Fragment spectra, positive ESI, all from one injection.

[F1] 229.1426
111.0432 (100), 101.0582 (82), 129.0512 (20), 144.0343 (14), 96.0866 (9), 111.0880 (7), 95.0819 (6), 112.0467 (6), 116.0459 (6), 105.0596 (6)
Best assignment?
Ion formula probably C12H21O4+. The call may need more than this one scan. It comes off at 4.6 min.

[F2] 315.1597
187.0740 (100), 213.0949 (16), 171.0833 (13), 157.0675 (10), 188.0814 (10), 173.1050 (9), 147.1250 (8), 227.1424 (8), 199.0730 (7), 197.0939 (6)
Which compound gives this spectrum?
Likely formula C19H22O4 ([M+H]+, ion C19H23O4+). This scan alone may not settle the call. It comes off at 4.7 min.
Fragment ions: 227.1424 C16H19O+ (loss of C3H4O3); 187.0740 C12H11O2+ (loss of C7H12O2)

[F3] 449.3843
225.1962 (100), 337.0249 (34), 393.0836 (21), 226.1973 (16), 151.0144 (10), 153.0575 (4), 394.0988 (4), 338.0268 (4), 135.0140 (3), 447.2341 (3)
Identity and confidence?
Composition C26H49N4O2+; not identified further. This scan alone may not settle the call. It comes off at 4.8 min.
Fragment ions: 225.1962 C13H25N2O+

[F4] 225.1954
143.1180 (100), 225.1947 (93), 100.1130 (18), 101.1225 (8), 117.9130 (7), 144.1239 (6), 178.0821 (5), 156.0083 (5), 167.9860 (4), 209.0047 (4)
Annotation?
Ion formula probably C13H25N2O+. The call may need more than this one scan. It comes off at 4.8 min.
Candidates for C13H24N2O [M+H]+, with the chance of each: Dicyclohexylurea, O=C(NC1CCCCC1)NC1CCCCC1 50%; none of these 50%
Fragment ions: 225.1947 C13H25N2O+ precursor; 143.1180 C7H15N2O+ (loss of C6H10); 100.1130 C6H14N+ (loss of C7H11NO)

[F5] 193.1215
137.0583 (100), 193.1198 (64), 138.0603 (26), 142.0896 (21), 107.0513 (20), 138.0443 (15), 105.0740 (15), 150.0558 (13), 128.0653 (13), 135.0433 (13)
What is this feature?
Precursor loses C4H8 to 137.0583. It comes off at 4.8 min.

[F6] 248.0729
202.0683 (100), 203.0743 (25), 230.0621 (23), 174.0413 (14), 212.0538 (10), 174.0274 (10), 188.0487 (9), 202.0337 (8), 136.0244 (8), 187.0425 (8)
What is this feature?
Ion formula probably C13H14NO2S+. It comes off at 4.8 min.
Fragment ions: 230.0621 C13H12NOS+ (loss of H2O); 212.0538 C13H10NS+ (loss of 2 H2O); 202.0683 C12H12NS+ (loss of CH2O2); 202.0337 C11H8NOS+ (loss of C2H6O)

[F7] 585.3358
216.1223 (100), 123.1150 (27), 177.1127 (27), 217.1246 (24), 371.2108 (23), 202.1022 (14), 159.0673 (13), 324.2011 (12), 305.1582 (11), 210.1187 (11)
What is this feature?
Unassigned. It comes off at 4.9 min.

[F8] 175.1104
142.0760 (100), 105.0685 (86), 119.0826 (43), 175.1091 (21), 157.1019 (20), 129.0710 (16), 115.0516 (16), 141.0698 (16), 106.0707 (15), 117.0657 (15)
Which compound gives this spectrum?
Low-mass fragments fit 129.0710 C10H9+. It comes off at 4.9 min.

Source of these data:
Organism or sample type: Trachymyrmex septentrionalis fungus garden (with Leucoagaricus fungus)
Instrument: maXis
Health: healthy
Extract: dichloromethane-methanol 2:1
Material: fungus garden
Method: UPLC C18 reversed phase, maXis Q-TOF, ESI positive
Setting: North Carolina (colony collection site)
Latitude and longitude as deposited: 34.92 N, 79.35 W
Title: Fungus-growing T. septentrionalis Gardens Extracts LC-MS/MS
